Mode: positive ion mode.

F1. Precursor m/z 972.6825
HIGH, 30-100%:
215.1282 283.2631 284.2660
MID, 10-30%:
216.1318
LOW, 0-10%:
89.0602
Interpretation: Ion formula probably C49H98NO17+. Estimated probability 0.66. Retention 16.8 min.
Assigned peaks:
  89.0602 C4H9O2+
  215.1282 C11H19O4+
  283.2631 C18H35O2+
Ranked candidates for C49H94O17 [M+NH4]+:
  CCCCCCCCCCCCCCCC(=O)OCCOCCOCCOCCOCCOCCOCCOCCOCCOCCOCCOCCOC(=O)CCCCCCCC(=O)O (in silico), p=19%
  none of these, p=81%

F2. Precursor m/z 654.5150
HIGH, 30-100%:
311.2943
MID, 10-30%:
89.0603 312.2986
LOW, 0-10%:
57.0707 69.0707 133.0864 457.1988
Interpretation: Likely CCCCCCCCCCCCCCCCCC(=O)OCCOCCOCCOCCOCCOCCOCCOCCO or a close isomer (C34H68O10, [M+NH4]+). Likely class: Fatty Acyls. Estimated probability 0.74. Retention 16.5 min.
Assigned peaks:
  57.0707 C4H9+
  69.0707 C5H9+
  311.2943 C20H39O2+
Ranked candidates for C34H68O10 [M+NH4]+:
  CCCCCCCCCCCCCCCCCC(=O)OCCOCCOCCOCCOCCOCCOCCOCCO, p=74%
  none of these, p=26%

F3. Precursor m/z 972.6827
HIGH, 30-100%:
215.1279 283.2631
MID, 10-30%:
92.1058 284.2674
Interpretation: Ion formula probably C49H98NO17+. Estimated probability 0.66. Retention 16.9 min.
Assigned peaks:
  215.1279 C11H19O4+
  283.2631 C18H35O2+
Ranked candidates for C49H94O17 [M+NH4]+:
  CCCCCCCCCCCCCCCC(=O)OCCOCCOCCOCCOCCOCCOCCOCCOCCOCCOCCOCCOC(=O)CCCCCCCC(=O)O (in silico), p=19%
  none of these, p=81%

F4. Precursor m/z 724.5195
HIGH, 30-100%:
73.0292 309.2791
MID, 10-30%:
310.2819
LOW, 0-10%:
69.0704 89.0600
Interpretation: By mass alone: 89.0600 C4H9O2+, 73.0292 C3H5O2+, 69.0704 C5H9+. Formula: undetermined. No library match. Retention 16.9 min.

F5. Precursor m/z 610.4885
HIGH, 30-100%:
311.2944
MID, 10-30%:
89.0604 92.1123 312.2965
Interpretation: [M+NH4]+ of C32H64O9; a weak lead is CCCCCCCCCCCCCCCCCC(=O)OCCOCCOCCOCCOCCOCCOCCO or something close to it. A better scan would help confirm this. Estimated probability 0.63. Retention 17.0 min.
Assigned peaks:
  311.2944 C20H39O2+
Ranked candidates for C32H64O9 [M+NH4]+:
  CCCCCCCCCCCCCCCCCC(=O)OCCOCCOCCOCCOCCOCCOCCO, p=63%
  none of these, p=37%

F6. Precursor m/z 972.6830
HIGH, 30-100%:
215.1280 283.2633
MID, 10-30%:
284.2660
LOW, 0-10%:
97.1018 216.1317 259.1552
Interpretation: Ion formula probably C49H98NO17+. Estimated probability 0.66. Retention 16.6 min.
Assigned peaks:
  97.1018 C7H13+
  215.1280 C11H19O4+
  259.1552 C13H23O5+
  283.2633 C18H35O2+
Ranked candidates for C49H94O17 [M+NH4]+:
  CCCCCCCCCCCCCCCC(=O)OCCOCCOCCOCCOCCOCCOCCOCCOCCOCCOCCOCCOC(=O)CCCCCCCC(=O)O (in silico), p=19%
  none of these, p=81%

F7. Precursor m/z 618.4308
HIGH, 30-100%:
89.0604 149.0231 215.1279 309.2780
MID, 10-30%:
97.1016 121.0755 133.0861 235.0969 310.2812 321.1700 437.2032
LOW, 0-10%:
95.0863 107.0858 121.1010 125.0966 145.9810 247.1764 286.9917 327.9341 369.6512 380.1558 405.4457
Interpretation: By mass alone: 125.0966 C8H13O+, 121.1010 C9H13+, 107.0858 C8H11+, 97.1016 C7H13+, 95.0863 C7H11+, 89.0604 C4H9O2+. Often a marker: 89.0604 (polyethylene glycol unit); isomers are possible. Formula: undetermined. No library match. Retention 16.6 min.

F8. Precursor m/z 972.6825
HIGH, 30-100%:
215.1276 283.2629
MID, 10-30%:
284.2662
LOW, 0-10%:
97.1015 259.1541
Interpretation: Ion formula probably C49H98NO17+. Retention 16.7 min.

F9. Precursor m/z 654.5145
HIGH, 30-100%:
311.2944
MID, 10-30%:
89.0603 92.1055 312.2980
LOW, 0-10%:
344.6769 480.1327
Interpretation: By mass alone: 89.0603 C4H9O2+. Often a marker: 89.0603 (polyethylene glycol unit); isomers are possible. Candidate ion formulas, none certain: C34H72NO10+ (45% of fragment height). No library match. Retention 16.7 min.

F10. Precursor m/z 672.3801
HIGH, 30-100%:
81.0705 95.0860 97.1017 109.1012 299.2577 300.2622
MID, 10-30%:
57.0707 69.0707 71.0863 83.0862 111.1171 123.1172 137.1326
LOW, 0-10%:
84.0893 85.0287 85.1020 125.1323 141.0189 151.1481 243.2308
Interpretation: By mass alone: 151.1481 C11H19+, 141.0189 C6H5O4+, 137.1326 C10H17+, 125.1323 C9H17+, 123.1172 C9H15+, 111.1171 C8H15+, 109.1012 C8H13+, 97.1017 C7H13+, 95.0860 C7H11+, 85.1020 C6H13+, 85.0287 C4H5O2+, 83.0862 C6H11+, 81.0705 C6H9+, 71.0863 C5H11+, 69.0707 C5H9+, 57.0707 C4H9+. Formula: undetermined. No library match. Retention 16.6 min.

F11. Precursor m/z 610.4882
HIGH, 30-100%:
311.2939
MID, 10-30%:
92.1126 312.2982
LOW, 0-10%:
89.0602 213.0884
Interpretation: The ion is C32H68NO9+. A better scan would help confirm this. Retention 16.7 min.

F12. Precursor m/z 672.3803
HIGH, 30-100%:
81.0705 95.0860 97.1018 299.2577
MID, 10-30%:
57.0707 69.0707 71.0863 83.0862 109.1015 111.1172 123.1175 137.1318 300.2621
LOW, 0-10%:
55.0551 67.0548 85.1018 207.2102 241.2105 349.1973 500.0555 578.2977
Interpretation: By mass alone: 123.1175 C9H15+, 111.1172 C8H15+, 109.1015 C8H13+, 97.1018 C7H13+, 95.0860 C7H11+, 85.1018 C6H13+, 83.0862 C6H11+, 81.0705 C6H9+, 71.0863 C5H11+, 69.0707 C5H9+, 67.0548 C5H7+, 57.0707 C4H9+. Formula: undetermined. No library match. Retention 16.5 min.

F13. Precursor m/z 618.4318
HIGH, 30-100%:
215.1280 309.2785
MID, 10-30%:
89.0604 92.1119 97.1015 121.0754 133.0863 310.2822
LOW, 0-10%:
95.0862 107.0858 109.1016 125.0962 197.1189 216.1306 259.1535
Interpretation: By mass alone: 133.0863 C6H13O3+, 109.1016 C8H13+, 107.0858 C8H11+, 97.1015 C7H13+, 95.0862 C7H11+, 89.0604 C4H9O2+. Often a marker: 89.0604 (polyethylene glycol unit); isomers are possible. Formula: undetermined. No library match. Retention 16.5 min.

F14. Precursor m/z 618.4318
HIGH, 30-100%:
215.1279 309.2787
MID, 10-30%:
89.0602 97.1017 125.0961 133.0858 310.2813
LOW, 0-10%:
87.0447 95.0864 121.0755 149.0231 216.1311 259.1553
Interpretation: By mass alone: 97.1017 C7H13+, 89.0602 C4H9O2+. Often a marker: 89.0602 (polyethylene glycol unit); isomers are possible. Formula: undetermined. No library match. Retention 16.5 min.

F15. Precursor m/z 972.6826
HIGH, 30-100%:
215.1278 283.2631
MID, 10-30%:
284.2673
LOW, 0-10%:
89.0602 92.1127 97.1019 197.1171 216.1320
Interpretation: Ion formula probably C49H98NO17+. Estimated probability 0.66. Retention 16.6 min.
Assigned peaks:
  89.0602 C4H9O2+
  97.1019 C7H13+
  197.1171 C11H17O3+
  215.1278 C11H19O4+
  283.2631 C18H35O2+
Ranked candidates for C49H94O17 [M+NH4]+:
  CCCCCCCCCCCCCCCC(=O)OCCOCCOCCOCCOCCOCCOCCOCCOCCOCCOCCOCCOC(=O)CCCCCCCC(=O)O (in silico), p=19%
  none of these, p=81%

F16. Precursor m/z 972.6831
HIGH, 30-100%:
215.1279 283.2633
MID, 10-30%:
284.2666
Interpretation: Ion formula probably C49H98NO17+. Estimated probability 0.66. Retention 16.5 min.
Assigned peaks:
  215.1279 C11H19O4+
  283.2633 C18H35O2+
Ranked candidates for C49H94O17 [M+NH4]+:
  CCCCCCCCCCCCCCCC(=O)OCCOCCOCCOCCOCCOCCOCCOCCOCCOCCOCCOCCOC(=O)CCCCCCCC(=O)O (in silico), p=19%
  none of these, p=81%

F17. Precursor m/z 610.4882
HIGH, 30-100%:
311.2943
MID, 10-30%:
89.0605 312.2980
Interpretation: The ion is C32H68NO9+. Retention 16.8 min.

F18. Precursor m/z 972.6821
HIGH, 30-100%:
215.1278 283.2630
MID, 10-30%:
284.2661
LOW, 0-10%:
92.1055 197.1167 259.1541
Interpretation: Ion formula probably C49H98NO17+. Retention 16.9 min.

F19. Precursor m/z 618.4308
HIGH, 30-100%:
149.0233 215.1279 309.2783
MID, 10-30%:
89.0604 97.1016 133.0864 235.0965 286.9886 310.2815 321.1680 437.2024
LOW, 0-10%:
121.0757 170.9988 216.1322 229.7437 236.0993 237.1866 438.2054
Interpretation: By mass alone: 133.0864 C6H13O3+, 97.1016 C7H13+, 89.0604 C4H9O2+. Often a marker: 89.0604 (polyethylene glycol unit); isomers are possible. Formula: undetermined. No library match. Retention 16.6 min.

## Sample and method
Organism or sample type: Theonella swinhoei
Mass spectrometer: Q Exactive
Preparation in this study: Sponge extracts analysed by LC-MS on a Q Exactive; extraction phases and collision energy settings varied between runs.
Study design: Extracts of Theonella swinhoei (white chemotype) sponges from Israel and Japan were analysed by LC-MS to study production of theonellamide peptides. Runs cover whole sponge, separated cell fractions and different extraction or acquisition settings.
This injection: material: sponge tissue
Study: Theonella swinhoei (white chemotype)
MassIVE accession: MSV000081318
